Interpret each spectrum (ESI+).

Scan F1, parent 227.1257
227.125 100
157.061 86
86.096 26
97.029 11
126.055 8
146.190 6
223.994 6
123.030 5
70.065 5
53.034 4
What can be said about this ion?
Low-mass fragments fit 157.061 C6H9N2O3+, 86.096 C5H12N+, 70.065 C4H8N+. Commonly read as 86.096 (leucine or isoleucine immonium), though other structures fit. Observed at 122 s.

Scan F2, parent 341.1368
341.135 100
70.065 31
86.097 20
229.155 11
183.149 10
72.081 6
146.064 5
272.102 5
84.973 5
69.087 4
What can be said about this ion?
Low-mass fragments fit 86.097 C5H12N+, 72.081 C4H10N+, 70.065 C4H8N+. Commonly read as 86.097 (leucine or isoleucine immonium), 70.065 (proline immonium), though other structures fit. Tentative formulas, best first: C12H25N2O7S+ 0.26. Observed at 169 s.

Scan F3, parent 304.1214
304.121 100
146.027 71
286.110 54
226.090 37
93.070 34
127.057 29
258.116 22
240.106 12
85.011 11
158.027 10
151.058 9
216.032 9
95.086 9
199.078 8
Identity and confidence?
Ion C13H22NO5S+, likely [M+H]+ of C13H21NO5S; structure open. (p = 0.78). Observed at 171 s.
Fragment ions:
  85.011 C4H5S+
  93.070 C7H9+
  95.086 C7H11+
  127.057 C7H11S+
  146.027 C5H8NO2S+
  151.058 C9H11S+
  158.027 C6H8NO2S+
  216.032 C8H10NO4S+
  226.090 C11H16NO2S+
  240.106 C12H18NO2S+
  258.116 C12H20NO3S+
  286.110 C13H20NO4S+
  304.121 C13H22NO5S+ (precursor)

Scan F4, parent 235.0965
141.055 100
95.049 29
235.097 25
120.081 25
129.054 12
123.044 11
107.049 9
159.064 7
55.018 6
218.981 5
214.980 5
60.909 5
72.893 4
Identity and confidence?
Tentative formulas, best first: C13H15O4+ 0.89. If right, neutral C13H14O4, [M+H]+. If C13H15O4+: fragment formulas: 159.064 C7H11O4+, 141.055 C7H9O3+, 129.054 C6H9O3+, 123.044 C7H7O2+, 107.049 C7H7O+, 95.049 C6H7O+, 55.018 C3H3O+. Observed at 179 s.

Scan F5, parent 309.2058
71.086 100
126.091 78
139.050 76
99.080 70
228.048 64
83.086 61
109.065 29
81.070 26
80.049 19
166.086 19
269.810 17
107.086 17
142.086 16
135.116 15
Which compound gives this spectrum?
Best ion formula, uncertain: C18H29O4+. This ion alone may not settle the call. (p = 0.63). Observed at 186 s.
Fragment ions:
  71.086 C5H11+
  81.070 C6H9+
  83.086 C6H11+
  99.080 C6H11O+
  107.086 C8H11+
  109.065 C7H9O+
  135.116 C10H15+

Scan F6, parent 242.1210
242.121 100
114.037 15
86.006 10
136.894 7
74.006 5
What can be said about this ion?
Best ion formula, uncertain: C12H20NO2S+. (p = 0.55). Observed at 188 s.
Fragment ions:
  74.006 C2H4NS+
  86.006 C3H4NS+
  114.037 C5H8NS+
  242.121 C12H20NO2S+ (precursor)

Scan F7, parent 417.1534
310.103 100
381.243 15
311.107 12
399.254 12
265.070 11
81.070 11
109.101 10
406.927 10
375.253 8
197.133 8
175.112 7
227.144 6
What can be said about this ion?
Low-mass fragments fit 109.101 C8H13+, 81.070 C6H9+. Observed at 250 s.

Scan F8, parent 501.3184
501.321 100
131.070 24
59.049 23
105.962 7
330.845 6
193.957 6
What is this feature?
Low-mass fragments fit 131.070 C6H11O3+, 59.049 C3H7O+. Observed at 261 s.

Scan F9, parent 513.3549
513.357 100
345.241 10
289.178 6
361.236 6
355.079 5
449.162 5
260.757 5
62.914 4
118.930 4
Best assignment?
Ion C30H50NaO5+, likely [M+Na]+ of C30H50O5; structure open. Observed at 341 s.

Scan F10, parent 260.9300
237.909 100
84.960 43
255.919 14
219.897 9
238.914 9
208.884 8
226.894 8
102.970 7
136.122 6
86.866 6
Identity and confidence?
Reads as inorganic or metal-containing ion. (p = 0.80). Observed at 720 s.

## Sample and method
Source: Rattus
MS platform: Q Exactive
Preparation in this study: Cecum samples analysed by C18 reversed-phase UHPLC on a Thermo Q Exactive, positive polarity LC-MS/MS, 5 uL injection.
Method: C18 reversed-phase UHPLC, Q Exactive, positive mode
Material: cecum
Project: SEED - Rat Cecum
